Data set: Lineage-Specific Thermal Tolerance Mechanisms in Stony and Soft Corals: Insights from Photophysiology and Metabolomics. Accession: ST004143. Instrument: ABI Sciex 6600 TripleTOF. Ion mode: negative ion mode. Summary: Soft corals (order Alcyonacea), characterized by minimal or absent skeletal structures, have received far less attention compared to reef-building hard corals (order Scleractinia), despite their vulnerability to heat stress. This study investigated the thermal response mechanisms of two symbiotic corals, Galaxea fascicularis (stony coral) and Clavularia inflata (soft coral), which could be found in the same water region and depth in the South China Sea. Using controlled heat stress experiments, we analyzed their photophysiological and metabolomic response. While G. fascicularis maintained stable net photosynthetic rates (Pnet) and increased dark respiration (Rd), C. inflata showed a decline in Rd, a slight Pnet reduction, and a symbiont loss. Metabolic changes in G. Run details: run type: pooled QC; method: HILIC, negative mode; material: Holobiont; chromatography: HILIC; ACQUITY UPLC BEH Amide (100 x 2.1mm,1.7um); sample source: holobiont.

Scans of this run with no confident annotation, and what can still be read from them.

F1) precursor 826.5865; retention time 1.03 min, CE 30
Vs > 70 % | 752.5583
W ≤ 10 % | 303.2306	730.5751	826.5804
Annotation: Likely the lipid PC O-36:4 (C44H82NO7P, [M+CH3COO]-). (p = 0.87)

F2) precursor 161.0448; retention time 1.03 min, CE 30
Vs > 70 % | 57.0357 [C3H5O-]
M 10–30 % | 59.0151 [C2H3O2-]	97.0301 [C5H5O2-]
W ≤ 10 % | 41.0051 [C2HO-]	69.0360 [C4H5O-]	71.0179	116.9318	161.0448 [precursor]
Annotation: Likely formula C6H10O5 ([M-H]-, ion C6H9O5-). (p = 0.89).
Candidates for C6H10O5 [M-H]-, with the chance of each: 7% 5,6-dihydroxy-2-oxohexanoic acid, O=C(O)C(=O)CCC(O)CO; 4% 1,6-anhydro-b-glucose, OC1C2COC(O2)C(O)C1O; 3% 3-hydroxy-5-(hydroxymethyl)oxolane-3-carboxylic acid, O=C(O)C1(O)COC(CO)C1; 86% something else

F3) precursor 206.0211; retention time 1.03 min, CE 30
Vs > 70 % | 43.0192 [C2H3O-]	45.0353 [C2H5O-]
S 30–70 % | 80.9665
M 10–30 % | 57.0345 [C3H5O-]	89.0275
W ≤ 10 % | 78.9207
Annotation: Best ion formula, uncertain: C7H9ClNO4-. Another ion of the same compound would help confirm this. (p = 0.59)

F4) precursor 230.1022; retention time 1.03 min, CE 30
Vs > 70 % | 82.0658 [C5H8N-]	96.9598
S 30–70 % | 41.9985 [CNO-]	45.0356 [C2H5O-]	59.0139 [C2H3O2-]	82.0285 [C4H4NO-]	97.0296 [C5H5O2-]
M 10–30 % | 43.0200 [C2H3O-]	54.0356 [C3H4N-]	71.0114	96.9742	98.9498	113.0242 [C5H5O3-]	156.0432
Annotation: Likely formula C10H17NO5 ([M-H]-, ion C10H16NO5-). Class: Carboxylic acids and derivatives. A better scan would help confirm this. (p = 0.90).
Candidates for C10H17NO5 [M-H]-, with the chance of each: 17% CCOC(=O)C(=O)NC(CC(C)C)C(=O)O (in silico); 83% something else

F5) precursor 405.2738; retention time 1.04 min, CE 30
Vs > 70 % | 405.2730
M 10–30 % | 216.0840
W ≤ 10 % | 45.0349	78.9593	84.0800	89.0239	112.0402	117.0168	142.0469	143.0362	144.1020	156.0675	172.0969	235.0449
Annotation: Best ion formula, uncertain: C21H42O5P-. A better scan would help confirm this.

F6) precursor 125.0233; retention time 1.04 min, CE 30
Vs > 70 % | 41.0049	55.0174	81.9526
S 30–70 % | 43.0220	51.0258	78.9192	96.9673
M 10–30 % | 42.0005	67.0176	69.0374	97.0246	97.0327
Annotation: The ion is C6H5O3-. A better scan would help confirm this. Some main peaks are unassigned, so the spectrum may be mixed.

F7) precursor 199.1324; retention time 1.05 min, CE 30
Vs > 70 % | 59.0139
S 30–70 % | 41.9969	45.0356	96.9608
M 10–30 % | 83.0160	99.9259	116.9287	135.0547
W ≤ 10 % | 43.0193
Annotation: Best ion formula, uncertain: C11H19O3-. A better scan would help confirm this. Some main peaks are unassigned, so the spectrum may be mixed.

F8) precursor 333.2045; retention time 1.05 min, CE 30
Vs > 70 % | 271.2014
S 30–70 % | 43.0202 [C2H3O-]	45.0356 [C2H5O-]	69.0351 [C4H5O-]	89.0242 [C3H5O3-]	97.0296 [C5H5O2-]	111.0818 [C7H11O-]	121.0399	127.0762 [C7H11O2-]	133.1042	135.0795 [C9H11O-]	137.0647	177.1289 [C12H17O-]	253.1988 [C19H25-]
Annotation: Best ion formula, uncertain: C20H29O4-. (p = 0.84)

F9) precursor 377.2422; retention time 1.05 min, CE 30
Vs > 70 % | 377.2437 [precursor]
W ≤ 10 % | 78.9583 [O3P-]	113.0951	126.0567	127.0582	143.0347	161.0440	183.1025	187.9982	241.2098
Annotation: Likely formula C19H39O5P ([M-H]-, ion C19H38O5P-). A better scan would help confirm this. (p = 0.91).
Candidates for C19H39O5P [M-H]-, with the chance of each: 11% CCCCCCCCCCCCCCCCOCC1COP(=O)(O)O1; 89% something else

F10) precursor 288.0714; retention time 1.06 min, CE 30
Vs > 70 % | 45.0350 [C2H5O-]
S 30–70 % | 89.0243 [C3H5O3-]
M 10–30 % | 43.0190 [C2H3O-]	117.0171
W ≤ 10 % | 41.0057	97.0292	123.9983	125.0239	126.0295
Annotation: Best ion formula, uncertain: C11H14NO8-. (p = 0.61)

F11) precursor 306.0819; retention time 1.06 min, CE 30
Vs > 70 % | 45.0354 [C2H5O-]	89.0240 [C3H5O3-]
S 30–70 % | 117.0185 [C4H5O4-]
M 10–30 % | 43.0196 [C2H3O-]	143.0339 [C6H7O4-]	161.0440 [C6H9O5-]
W ≤ 10 % | 97.0286 [C5H5O2-]	113.0243
Annotation: Best ion formula, uncertain: C11H16NO9-. (p = 0.50)

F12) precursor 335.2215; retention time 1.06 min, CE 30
Vs > 70 % | 43.0188 [C2H3O-]	147.0819 [C10H11O-]	273.2185
S 30–70 % | 59.0132 [C2H3O2-]	69.0344 [C4H5O-]	97.0301 [C5H5O2-]	125.0972 [C8H13O-]	134.0757	141.0891	169.0870 [C9H13O3-]	179.1442 [C12H19O-]
M 10–30 % | 123.0795 [C8H11O-]	219.1796	299.2079
Annotation: The ion is C20H31O4-. (p = 1.00)

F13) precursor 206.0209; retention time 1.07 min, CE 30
Vs > 70 % | 45.0335 [C2H5O-]
M 10–30 % | 43.0200 [C2H3O-]	59.0140 [C2H3O2-]	61.9894	80.9640	89.0269	124.0074
W ≤ 10 % | 41.0040 [C2HO-]
Annotation: Best ion formula, uncertain: C7H9ClNO4-. Another ion of the same compound would help confirm this. (p = 0.56)

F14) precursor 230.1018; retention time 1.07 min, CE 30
Vs > 70 % | 82.0649 [C5H8N-]	96.9597
S 30–70 % | 41.0038 [C2HO-]	43.0183 [C2H3O-]	45.0339 [C2H5O-]	59.0135 [C2H3O2-]	97.0288 [C5H5O2-]	98.9565
M 10–30 % | 41.9999 [CNO-]	54.0356 [C3H4N-]	66.0364 [C4H4N-]	71.0128 [C3H3O2-]	84.0837	140.0762
Annotation: Likely formula C10H17NO5 ([M-H]-, ion C10H16NO5-). Class: Carboxylic acids and derivatives. A better scan would help confirm this. (p = 0.90).
Candidates for C10H17NO5 [M-H]-, with the chance of each: 17% CCOC(=O)C(=O)NC(CC(C)C)C(=O)O (in silico); 83% something else

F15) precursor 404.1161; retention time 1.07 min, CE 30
Vs > 70 % | 89.0232 [C3H5O3-]	117.0176 [C4H5O4-]
S 30–70 % | 45.0353 [C2H5O-]	112.0382
M 10–30 % | 139.0358	166.0497 [C8H8NO3-]
W ≤ 10 % | 43.0192 [C2H3O-]	65.9996 [C3NO-]	115.0428	136.0383	138.0537	143.0337 [C6H7O4-]	148.0355	314.1350
Annotation: Best ion formula, uncertain: C16H22NO11-. (p = 0.69)

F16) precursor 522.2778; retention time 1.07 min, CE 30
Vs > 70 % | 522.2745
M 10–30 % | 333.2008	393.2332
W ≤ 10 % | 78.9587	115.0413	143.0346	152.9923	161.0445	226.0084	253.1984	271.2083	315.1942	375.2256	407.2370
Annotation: Losses from the precursor: C5H7NO3 to 393.2332. Tentative formulas, best first: C24H46NO7P2- (100% of fragment height).

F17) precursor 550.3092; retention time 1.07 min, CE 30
Vs > 70 % | 550.3102 [precursor]
M 10–30 % | 421.2724 [C21H42O6P-]
W ≤ 10 % | 78.9585 [O3P-]	152.9936	361.2433	403.2599 [C21H40O5P-]	407.2520	435.2831	522.2853 [C24H45NO9P-]
Annotation: Best ion formula, uncertain: C26H49NO9P-. (p = 0.51)

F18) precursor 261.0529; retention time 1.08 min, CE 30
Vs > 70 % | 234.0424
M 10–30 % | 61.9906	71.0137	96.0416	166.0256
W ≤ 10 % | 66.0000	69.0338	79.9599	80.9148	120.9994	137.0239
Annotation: Losses from the precursor: HCN to 234.0424. Fragments with one fitting formula: 71.0137 C3H3O2-.

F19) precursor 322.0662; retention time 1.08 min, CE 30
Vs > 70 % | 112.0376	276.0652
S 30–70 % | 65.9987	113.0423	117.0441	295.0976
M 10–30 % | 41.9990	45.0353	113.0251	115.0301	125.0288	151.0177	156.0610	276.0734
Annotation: Fragments with one fitting formula: 113.0251 C5H5O3-, 45.0353 C2H5O-. Possible markers: 113.0251 (hexuronic acid or hexose fragment). The spectrum may be mixed.

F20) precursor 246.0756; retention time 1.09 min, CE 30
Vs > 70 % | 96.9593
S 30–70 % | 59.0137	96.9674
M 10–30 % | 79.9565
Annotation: The ion is C13H12NO4-. Another ion of the same compound would help confirm this. Some main peaks are unassigned, so the spectrum may be mixed.

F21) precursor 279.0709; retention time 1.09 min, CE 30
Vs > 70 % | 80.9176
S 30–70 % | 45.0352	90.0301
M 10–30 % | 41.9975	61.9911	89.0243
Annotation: Best ion formula, uncertain: C10H15O9-. Another ion of the same compound would help confirm this. Some main peaks are unassigned, so the spectrum may be mixed.

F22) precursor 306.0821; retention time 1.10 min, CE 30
Vs > 70 % | 45.0352 [C2H5O-]	89.0238 [C3H5O3-]
S 30–70 % | 117.0185 [C4H5O4-]
M 10–30 % | 43.0194 [C2H3O-]	161.0439 [C6H9O5-]
W ≤ 10 % | 97.0286 [C5H5O2-]	143.0339 [C6H7O4-]
Annotation: Best ion formula, uncertain: C11H16NO9-. (p = 0.50)

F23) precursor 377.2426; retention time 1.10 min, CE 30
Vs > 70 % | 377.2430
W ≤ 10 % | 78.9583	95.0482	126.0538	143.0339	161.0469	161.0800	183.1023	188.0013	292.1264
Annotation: The ion is C19H38O5P-. A better scan would help confirm this.

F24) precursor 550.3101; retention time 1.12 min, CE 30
Vs > 70 % | 550.3107 [precursor]
M 10–30 % | 421.2704 [C21H42O6P-]
W ≤ 10 % | 78.9594 [O3P-]	152.9960 [C3H6O5P-]	403.2514 [C24H35O5-]	403.2656	407.2532 [C20H40O6P-]	548.5985
Annotation: Best ion formula, uncertain: C26H49NO9P-. (p = 0.51)

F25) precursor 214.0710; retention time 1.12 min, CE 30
Vs > 70 % | 92.0128	99.0082 [C4H3O3-]
S 30–70 % | 65.0036 [C4HO-]
M 10–30 % | 45.0345 [C2H5O-]	87.0097 [C3H3O3-]	97.0285 [C5H5O2-]	125.9951
W ≤ 10 % | 41.9966 [CNO-]	43.0215	50.0042 [C3N-]	83.0077	84.0440 [C4H6NO-]	96.9590	125.0255 [C6H5O3-]
Annotation: Best ion formula, uncertain: C9H12NO5-. (p = 0.53)

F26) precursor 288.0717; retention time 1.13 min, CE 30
Vs > 70 % | 45.0352 [C2H5O-]
S 30–70 % | 89.0229 [C3H5O3-]
M 10–30 % | 43.0195 [C2H3O-]	117.0173 [C4H5O4-]
W ≤ 10 % | 97.0290	98.0301	99.0083	125.0217
Annotation: Best ion formula, uncertain: C11H14NO8-. (p = 0.61)

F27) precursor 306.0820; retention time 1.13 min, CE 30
Vs > 70 % | 45.0352 [C2H5O-]	89.0239 [C3H5O3-]
S 30–70 % | 117.0190 [C4H5O4-]
M 10–30 % | 43.0196 [C2H3O-]	161.0448 [C6H9O5-]
W ≤ 10 % | 97.0282 [C5H5O2-]	113.0240	143.0337 [C6H7O4-]
Annotation: Best ion formula, uncertain: C11H16NO9-. (p = 0.50)

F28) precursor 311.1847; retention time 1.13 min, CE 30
Vs > 70 % | 267.1941 [C16H27O3-]
M 10–30 % | 275.1663 [C17H23O3-]	293.1696
W ≤ 10 % | 89.0220	167.1430 [C11H19O-]	223.2074	249.1788	293.1834
Annotation: Best ion formula, uncertain: C17H27O5-. Another ion of the same compound would help confirm this. (p = 0.66)

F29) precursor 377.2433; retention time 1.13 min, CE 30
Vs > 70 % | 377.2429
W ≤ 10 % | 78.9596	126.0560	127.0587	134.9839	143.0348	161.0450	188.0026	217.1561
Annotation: The ion is C19H38O5P-. A better scan would help confirm this.
